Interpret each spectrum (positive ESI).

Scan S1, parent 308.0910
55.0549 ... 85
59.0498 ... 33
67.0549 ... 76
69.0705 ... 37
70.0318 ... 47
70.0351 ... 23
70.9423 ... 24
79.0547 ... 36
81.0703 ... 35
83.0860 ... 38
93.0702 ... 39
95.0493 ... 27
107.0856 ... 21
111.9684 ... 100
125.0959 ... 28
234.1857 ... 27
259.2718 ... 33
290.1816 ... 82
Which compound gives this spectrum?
Fragments with one fitting formula: 107.0856 C8H11+, 93.0702 C7H9+, 83.0860 C6H11+, 81.0703 C6H9+, 79.0547 C6H7+, 69.0705 C5H9+, 67.0549 C5H7+, 59.0498 C3H7O+, 55.0549 C4H7+. It comes off at 5.6 min.

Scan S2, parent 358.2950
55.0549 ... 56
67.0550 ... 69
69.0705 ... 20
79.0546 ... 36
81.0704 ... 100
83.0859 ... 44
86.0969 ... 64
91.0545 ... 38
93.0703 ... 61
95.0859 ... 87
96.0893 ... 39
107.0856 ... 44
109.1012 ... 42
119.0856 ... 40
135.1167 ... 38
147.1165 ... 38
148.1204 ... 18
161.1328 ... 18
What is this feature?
Tentative composition C20H40NO4+. A better scan would help confirm this. It comes off at 5.6 min.
Fragment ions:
- 55.0549 = C4H7+
- 67.0550 = C5H7+
- 69.0705 = C5H9+
- 79.0546 = C6H7+
- 81.0704 = C6H9+
- 83.0859 = C6H11+
- 86.0969 = C5H12N+
- 91.0545 = C7H7+
- 93.0703 = C7H9+
- 95.0859 = C7H11+
- 107.0856 = C8H11+
- 109.1012 = C8H13+
- 119.0856 = C9H11+
- 135.1167 = C10H15+
- 147.1165 = C11H15+
- 161.1328 = C12H17+ loss of C8H23NO4

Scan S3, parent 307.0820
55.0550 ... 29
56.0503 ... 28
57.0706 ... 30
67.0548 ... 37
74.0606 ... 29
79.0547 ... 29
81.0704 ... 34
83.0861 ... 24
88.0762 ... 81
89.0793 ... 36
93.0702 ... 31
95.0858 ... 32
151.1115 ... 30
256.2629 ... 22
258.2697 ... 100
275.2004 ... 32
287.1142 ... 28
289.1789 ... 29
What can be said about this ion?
Fragments with one fitting formula: 95.0858 C7H11+, 93.0702 C7H9+, 88.0762 C4H10NO+, 83.0861 C6H11+, 81.0704 C6H9+, 79.0547 C6H7+, 74.0606 C3H8NO+, 67.0548 C5H7+, 57.0706 C4H9+, 56.0503 C3H6N+, 55.0550 C4H7+. It comes off at 5.6 min.

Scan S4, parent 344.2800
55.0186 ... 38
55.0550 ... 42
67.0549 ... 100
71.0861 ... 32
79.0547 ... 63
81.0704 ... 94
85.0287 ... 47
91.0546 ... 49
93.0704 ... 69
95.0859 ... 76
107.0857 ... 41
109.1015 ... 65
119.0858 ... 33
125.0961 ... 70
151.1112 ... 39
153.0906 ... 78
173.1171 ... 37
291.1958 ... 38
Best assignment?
Tentative composition C19H38NO4+. It comes off at 5.6 min.
Fragment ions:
- 55.0186 = C3H3O+
- 55.0550 = C4H7+
- 67.0549 = C5H7+
- 71.0861 = C5H11+
- 79.0547 = C6H7+
- 81.0704 = C6H9+
- 85.0287 = C4H5O2+
- 91.0546 = C7H7+
- 93.0704 = C7H9+
- 95.0859 = C7H11+
- 107.0857 = C8H11+
- 109.1015 = C8H13+
- 119.0858 = C9H11+
- 125.0961 = C8H13O+
- 151.1112 = C10H15O+ loss of C9H23NO3
- 153.0906 = C9H13O2+ loss of C10H25NO2
- 173.1171 = C9H17O3+ loss of C10H21NO

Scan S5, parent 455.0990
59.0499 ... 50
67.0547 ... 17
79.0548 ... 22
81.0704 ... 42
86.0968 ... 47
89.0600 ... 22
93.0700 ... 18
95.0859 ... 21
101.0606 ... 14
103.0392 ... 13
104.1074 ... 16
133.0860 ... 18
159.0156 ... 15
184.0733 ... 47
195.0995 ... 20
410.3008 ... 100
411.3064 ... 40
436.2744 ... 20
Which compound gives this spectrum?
Fragments with one fitting formula: 104.1074 C5H14NO+, 103.0392 C4H7O3+, 95.0859 C7H11+, 93.0700 C7H9+, 89.0600 C4H9O2+, 86.0968 C5H12N+, 81.0704 C6H9+, 79.0548 C6H7+, 67.0547 C5H7+, 59.0499 C3H7O+. It comes off at 5.6 min.

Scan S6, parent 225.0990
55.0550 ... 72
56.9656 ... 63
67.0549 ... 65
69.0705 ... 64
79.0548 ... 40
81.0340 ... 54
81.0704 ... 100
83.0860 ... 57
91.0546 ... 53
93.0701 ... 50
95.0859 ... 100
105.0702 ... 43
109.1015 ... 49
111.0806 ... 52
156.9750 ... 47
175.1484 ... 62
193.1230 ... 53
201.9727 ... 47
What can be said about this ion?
Tentative formulas, best first: C9H13N4O3+, score 0.18. Fragments with one fitting formula: 109.1015 C8H13+, 105.0702 C8H9+, 95.0859 C7H11+, 93.0701 C7H9+, 91.0546 C7H7+, 83.0860 C6H11+, 81.0704 C6H9+, 79.0548 C6H7+, 69.0705 C5H9+, 67.0549 C5H7+, 55.0550 C4H7+. It comes off at 5.6 min.

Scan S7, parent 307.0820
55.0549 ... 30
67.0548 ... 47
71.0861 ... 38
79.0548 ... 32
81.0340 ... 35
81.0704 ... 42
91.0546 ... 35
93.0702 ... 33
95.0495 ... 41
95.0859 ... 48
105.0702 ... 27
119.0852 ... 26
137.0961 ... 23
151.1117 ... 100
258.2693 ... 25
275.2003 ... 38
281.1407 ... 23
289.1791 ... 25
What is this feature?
Fragments with one fitting formula: 105.0702 C8H9+, 95.0859 C7H11+, 93.0702 C7H9+, 91.0546 C7H7+, 81.0704 C6H9+, 79.0548 C6H7+, 71.0861 C5H11+, 67.0548 C5H7+, 55.0549 C4H7+. It comes off at 5.6 min.

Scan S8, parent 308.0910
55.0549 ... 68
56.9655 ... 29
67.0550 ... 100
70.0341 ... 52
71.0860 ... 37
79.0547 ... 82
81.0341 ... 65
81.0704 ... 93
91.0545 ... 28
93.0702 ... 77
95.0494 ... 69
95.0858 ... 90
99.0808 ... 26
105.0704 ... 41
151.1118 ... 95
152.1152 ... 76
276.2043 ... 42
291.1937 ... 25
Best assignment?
Fragments with one fitting formula: 105.0704 C8H9+, 95.0858 C7H11+, 93.0702 C7H9+, 91.0545 C7H7+, 81.0704 C6H9+, 79.0547 C6H7+, 71.0860 C5H11+, 67.0550 C5H7+, 55.0549 C4H7+. It comes off at 5.6 min.

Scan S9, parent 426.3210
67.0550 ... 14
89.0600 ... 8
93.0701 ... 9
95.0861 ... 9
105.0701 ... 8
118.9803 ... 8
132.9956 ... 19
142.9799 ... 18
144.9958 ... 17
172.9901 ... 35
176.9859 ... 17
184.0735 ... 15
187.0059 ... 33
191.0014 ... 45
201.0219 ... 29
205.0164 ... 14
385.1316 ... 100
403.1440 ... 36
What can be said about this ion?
Composition C24H44NO5+; not identified further. A better scan would help confirm this. Some main peaks are unassigned, so the spectrum may be mixed. It comes off at 5.6 min.

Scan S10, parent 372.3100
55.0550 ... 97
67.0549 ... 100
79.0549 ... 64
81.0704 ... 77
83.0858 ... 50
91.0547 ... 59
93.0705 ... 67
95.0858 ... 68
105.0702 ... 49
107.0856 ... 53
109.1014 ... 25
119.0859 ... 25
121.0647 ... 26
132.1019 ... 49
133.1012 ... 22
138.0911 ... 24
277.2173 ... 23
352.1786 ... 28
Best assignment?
Tentative composition C21H42NO4+. Class: Fatty Acyls. It comes off at 5.7 min.
Fragment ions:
- 55.0550 = C4H7+
- 67.0549 = C5H7+
- 79.0549 = C6H7+
- 81.0704 = C6H9+
- 83.0858 = C6H11+
- 91.0547 = C7H7+
- 93.0705 = C7H9+
- 95.0858 = C7H11+
- 105.0702 = C8H9+
- 107.0856 = C8H11+
- 109.1014 = C8H13+
- 119.0859 = C9H11+
- 121.0647 = C8H9O+
- 132.1019 = C6H14NO2+
- 133.1012 = C10H13+
- 138.0911 = C8H12NO+
- 277.2173 = C18H29O2+ loss of C3H13NO2

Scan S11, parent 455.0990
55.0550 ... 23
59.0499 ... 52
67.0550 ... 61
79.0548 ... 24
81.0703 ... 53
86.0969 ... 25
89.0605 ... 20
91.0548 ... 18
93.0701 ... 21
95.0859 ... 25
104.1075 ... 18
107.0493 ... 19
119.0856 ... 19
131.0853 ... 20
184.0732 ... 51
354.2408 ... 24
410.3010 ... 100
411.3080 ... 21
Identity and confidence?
Fragments with one fitting formula: 119.0856 C9H11+, 104.1075 C5H14NO+, 95.0859 C7H11+, 93.0701 C7H9+, 91.0548 C7H7+, 89.0605 C4H9O2+, 86.0969 C5H12N+, 81.0703 C6H9+, 79.0548 C6H7+, 67.0550 C5H7+, 59.0499 C3H7O+, 55.0550 C4H7+. It comes off at 5.7 min.

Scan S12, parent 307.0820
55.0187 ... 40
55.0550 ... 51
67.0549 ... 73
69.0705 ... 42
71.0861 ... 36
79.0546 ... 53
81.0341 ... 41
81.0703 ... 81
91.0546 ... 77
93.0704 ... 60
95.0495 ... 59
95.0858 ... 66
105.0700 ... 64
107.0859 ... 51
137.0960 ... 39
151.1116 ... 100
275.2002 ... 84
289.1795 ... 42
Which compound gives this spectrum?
Fragments with one fitting formula: 107.0859 C8H11+, 105.0700 C8H9+, 95.0858 C7H11+, 93.0704 C7H9+, 91.0546 C7H7+, 81.0703 C6H9+, 79.0546 C6H7+, 71.0861 C5H11+, 69.0705 C5H9+, 67.0549 C5H7+, 55.0550 C4H7+, 55.0187 C3H3O+. It comes off at 5.7 min.

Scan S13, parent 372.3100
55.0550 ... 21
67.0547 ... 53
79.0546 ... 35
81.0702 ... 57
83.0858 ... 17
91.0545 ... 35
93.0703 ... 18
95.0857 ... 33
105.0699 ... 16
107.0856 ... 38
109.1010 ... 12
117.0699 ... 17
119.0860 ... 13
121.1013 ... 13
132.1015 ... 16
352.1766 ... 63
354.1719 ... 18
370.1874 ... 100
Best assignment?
Tentative composition C21H42NO4+. It comes off at 5.7 min.
Fragment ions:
- 55.0550 = C4H7+
- 67.0547 = C5H7+
- 79.0546 = C6H7+
- 81.0702 = C6H9+
- 83.0858 = C6H11+
- 91.0545 = C7H7+
- 93.0703 = C7H9+
- 95.0857 = C7H11+
- 105.0699 = C8H9+
- 107.0856 = C8H11+
- 109.1010 = C8H13+
- 117.0699 = C9H9+
- 119.0860 = C9H11+
- 121.1013 = C9H13+
- 132.1015 = C6H14NO2+

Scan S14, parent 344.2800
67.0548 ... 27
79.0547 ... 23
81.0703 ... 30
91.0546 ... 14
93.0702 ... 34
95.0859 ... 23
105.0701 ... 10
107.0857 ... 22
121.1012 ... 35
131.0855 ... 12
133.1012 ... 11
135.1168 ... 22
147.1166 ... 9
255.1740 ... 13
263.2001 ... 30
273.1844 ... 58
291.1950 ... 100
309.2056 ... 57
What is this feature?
Composition C19H38NO4+; not identified further. A better scan would help confirm this. It comes off at 5.7 min.
Fragment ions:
- 67.0548 = C5H7+
- 79.0547 = C6H7+
- 81.0703 = C6H9+
- 91.0546 = C7H7+
- 93.0702 = C7H9+
- 95.0859 = C7H11+
- 105.0701 = C8H9+
- 107.0857 = C8H11+
- 121.1012 = C9H13+
- 131.0855 = C10H11+
- 133.1012 = C10H13+
- 135.1168 = C10H15+
- 147.1166 = C11H15+ loss of C8H23NO4
- 263.2001 = C17H27O2+ loss of C2H11NO2

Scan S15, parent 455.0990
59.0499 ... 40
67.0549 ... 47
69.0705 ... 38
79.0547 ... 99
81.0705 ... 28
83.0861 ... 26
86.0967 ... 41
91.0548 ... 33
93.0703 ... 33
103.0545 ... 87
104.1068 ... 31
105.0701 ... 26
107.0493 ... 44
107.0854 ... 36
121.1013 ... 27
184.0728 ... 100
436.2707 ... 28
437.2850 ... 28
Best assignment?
Fragments with one fitting formula: 121.1013 C9H13+, 105.0701 C8H9+, 104.1068 C5H14NO+, 103.0545 C8H7+, 93.0703 C7H9+, 91.0548 C7H7+, 86.0967 C5H12N+, 83.0861 C6H11+, 81.0705 C6H9+, 79.0547 C6H7+, 69.0705 C5H9+, 67.0549 C5H7+, 59.0499 C3H7O+. It comes off at 5.7 min.

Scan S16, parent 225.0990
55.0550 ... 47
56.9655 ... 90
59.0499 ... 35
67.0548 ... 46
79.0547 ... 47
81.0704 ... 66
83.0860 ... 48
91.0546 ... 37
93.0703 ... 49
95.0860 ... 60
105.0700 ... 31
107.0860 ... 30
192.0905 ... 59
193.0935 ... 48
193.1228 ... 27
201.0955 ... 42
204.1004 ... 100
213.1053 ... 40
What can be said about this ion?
Fragments with one fitting formula: 107.0860 C8H11+, 105.0700 C8H9+, 95.0860 C7H11+, 93.0703 C7H9+, 91.0546 C7H7+, 83.0860 C6H11+, 81.0704 C6H9+, 79.0547 C6H7+, 67.0548 C5H7+, 59.0499 C3H7O+, 55.0550 C4H7+. It comes off at 5.7 min.

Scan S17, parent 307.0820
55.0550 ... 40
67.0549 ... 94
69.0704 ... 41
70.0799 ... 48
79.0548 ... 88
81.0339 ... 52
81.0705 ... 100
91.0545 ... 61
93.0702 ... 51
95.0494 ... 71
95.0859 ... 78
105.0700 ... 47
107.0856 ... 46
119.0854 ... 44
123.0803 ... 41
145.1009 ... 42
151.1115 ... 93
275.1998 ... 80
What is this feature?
Tentative composition C15H15O7+. This spectrum alone may not be enough to confirm it. It comes off at 5.7 min.
Fragment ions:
- 55.0550 = C4H7+
- 67.0549 = C5H7+
- 69.0704 = C5H9+
- 79.0548 = C6H7+
- 81.0339 = C5H5O+
- 81.0705 = C6H9+
- 91.0545 = C7H7+
- 93.0702 = C7H9+
- 95.0494 = C6H7O+
- 95.0859 = C7H11+
- 105.0700 = C8H9+
- 107.0856 = C8H11+ loss of C7H4O7
- 119.0854 = C9H11+ loss of C6H4O7
- 123.0803 = C8H11O+ loss of C7H4O6
- 145.1009 = C11H13+ loss of C4H2O7

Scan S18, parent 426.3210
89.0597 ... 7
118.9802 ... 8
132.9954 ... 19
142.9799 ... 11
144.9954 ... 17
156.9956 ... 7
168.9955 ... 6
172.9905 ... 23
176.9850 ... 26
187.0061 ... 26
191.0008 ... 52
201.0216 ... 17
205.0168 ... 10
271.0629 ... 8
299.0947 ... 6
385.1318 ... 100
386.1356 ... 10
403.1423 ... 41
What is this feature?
Composition C24H44NO5+; not identified further. A better scan would help confirm this. Some main peaks are unassigned, so the spectrum may be mixed. It comes off at 5.7 min.

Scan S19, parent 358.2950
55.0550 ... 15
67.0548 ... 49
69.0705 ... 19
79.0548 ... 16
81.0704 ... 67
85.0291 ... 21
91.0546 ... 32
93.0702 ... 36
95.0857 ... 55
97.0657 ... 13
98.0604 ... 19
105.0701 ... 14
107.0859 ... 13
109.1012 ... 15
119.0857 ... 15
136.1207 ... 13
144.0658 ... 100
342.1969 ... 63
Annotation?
Tentative composition C20H40NO4+. A better scan would help confirm this. It comes off at 5.7 min.
Fragment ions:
- 55.0550 = C4H7+
- 67.0548 = C5H7+
- 69.0705 = C5H9+
- 79.0548 = C6H7+
- 81.0704 = C6H9+
- 85.0291 = C4H5O2+
- 91.0546 = C7H7+
- 93.0702 = C7H9+
- 95.0857 = C7H11+
- 97.0657 = C6H9O+
- 98.0604 = C5H8NO+
- 105.0701 = C8H9+
- 107.0859 = C8H11+
- 109.1012 = C8H13+
- 119.0857 = C9H11+
- 144.0658 = C6H10NO3+

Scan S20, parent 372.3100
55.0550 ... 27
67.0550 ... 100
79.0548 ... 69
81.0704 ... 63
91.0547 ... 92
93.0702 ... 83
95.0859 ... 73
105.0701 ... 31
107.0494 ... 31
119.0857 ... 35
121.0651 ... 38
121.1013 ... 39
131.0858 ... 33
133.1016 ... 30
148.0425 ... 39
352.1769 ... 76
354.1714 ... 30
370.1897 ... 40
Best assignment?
Tentative composition C21H42NO4+. It comes off at 5.7 min.
Fragment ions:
- 55.0550 = C4H7+
- 67.0550 = C5H7+
- 79.0548 = C6H7+
- 81.0704 = C6H9+
- 91.0547 = C7H7+
- 93.0702 = C7H9+
- 95.0859 = C7H11+
- 105.0701 = C8H9+
- 107.0494 = C7H7O+
- 119.0857 = C9H11+
- 121.0651 = C8H9O+
- 121.1013 = C9H13+
- 131.0858 = C10H11+
- 133.1016 = C10H13+

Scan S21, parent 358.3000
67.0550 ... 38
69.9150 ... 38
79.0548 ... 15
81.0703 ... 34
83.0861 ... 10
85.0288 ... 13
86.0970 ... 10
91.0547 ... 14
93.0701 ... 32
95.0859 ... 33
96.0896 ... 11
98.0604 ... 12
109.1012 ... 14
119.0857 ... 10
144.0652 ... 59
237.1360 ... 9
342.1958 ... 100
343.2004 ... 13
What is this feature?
Fragments with one fitting formula: 119.0857 C9H11+, 95.0859 C7H11+, 93.0701 C7H9+, 91.0547 C7H7+, 86.0970 C5H12N+, 85.0288 C4H5O2+, 83.0861 C6H11+, 81.0703 C6H9+, 79.0548 C6H7+, 67.0550 C5H7+. It comes off at 5.7 min.

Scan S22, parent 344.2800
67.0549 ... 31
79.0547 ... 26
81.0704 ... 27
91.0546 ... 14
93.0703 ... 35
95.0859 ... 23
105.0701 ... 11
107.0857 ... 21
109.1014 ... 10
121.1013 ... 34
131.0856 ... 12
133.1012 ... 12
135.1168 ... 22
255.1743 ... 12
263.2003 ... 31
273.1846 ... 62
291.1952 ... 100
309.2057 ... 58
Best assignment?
Composition C19H38NO4+; not identified further. A better scan would help confirm this. It comes off at 5.7 min.
Fragment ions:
- 67.0549 = C5H7+
- 79.0547 = C6H7+
- 81.0704 = C6H9+
- 91.0546 = C7H7+
- 93.0703 = C7H9+
- 95.0859 = C7H11+
- 105.0701 = C8H9+
- 107.0857 = C8H11+
- 109.1014 = C8H13+
- 121.1013 = C9H13+
- 131.0856 = C10H11+
- 133.1012 = C10H13+
- 135.1168 = C10H15+
- 263.2003 = C17H27O2+ loss of C2H11NO2

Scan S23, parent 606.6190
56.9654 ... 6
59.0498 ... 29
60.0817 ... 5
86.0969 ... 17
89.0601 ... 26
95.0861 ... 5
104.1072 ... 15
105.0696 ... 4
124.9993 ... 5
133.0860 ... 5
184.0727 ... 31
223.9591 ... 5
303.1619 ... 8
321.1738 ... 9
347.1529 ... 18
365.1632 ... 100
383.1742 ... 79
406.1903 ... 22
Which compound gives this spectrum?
Fragments with one fitting formula: 104.1072 C5H14NO+, 89.0601 C4H9O2+, 86.0969 C5H12N+, 60.0817 C3H10N+, 59.0498 C3H7O+. It comes off at 5.7 min.

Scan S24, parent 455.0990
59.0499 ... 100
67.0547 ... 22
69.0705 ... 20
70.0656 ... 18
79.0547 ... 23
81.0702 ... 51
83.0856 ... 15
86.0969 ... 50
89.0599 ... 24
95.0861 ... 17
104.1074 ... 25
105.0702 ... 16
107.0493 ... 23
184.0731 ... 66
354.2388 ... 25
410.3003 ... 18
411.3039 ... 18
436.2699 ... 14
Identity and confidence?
Fragments with one fitting formula: 105.0702 C8H9+, 104.1074 C5H14NO+, 95.0861 C7H11+, 89.0599 C4H9O2+, 86.0969 C5H12N+, 83.0856 C6H11+, 81.0702 C6H9+, 79.0547 C6H7+, 70.0656 C4H8N+, 69.0705 C5H9+, 67.0547 C5H7+, 59.0499 C3H7O+. It comes off at 5.7 min.

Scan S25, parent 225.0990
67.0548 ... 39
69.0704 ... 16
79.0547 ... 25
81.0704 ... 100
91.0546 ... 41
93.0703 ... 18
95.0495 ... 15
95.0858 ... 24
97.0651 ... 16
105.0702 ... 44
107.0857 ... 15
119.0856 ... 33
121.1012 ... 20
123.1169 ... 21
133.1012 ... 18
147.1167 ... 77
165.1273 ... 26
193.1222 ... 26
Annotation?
Fragments with one fitting formula: 119.0856 C9H11+, 107.0857 C8H11+, 105.0702 C8H9+, 95.0858 C7H11+, 93.0703 C7H9+, 91.0546 C7H7+, 81.0704 C6H9+, 79.0547 C6H7+, 69.0704 C5H9+, 67.0548 C5H7+. It comes off at 5.7 min.

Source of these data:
Species: Papio
Acquired on: Q Exactive
Preparation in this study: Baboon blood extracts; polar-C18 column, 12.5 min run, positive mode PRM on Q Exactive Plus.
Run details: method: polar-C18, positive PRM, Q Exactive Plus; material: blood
Dataset: Massive UTEP BB Pos PRM 04192019
Repository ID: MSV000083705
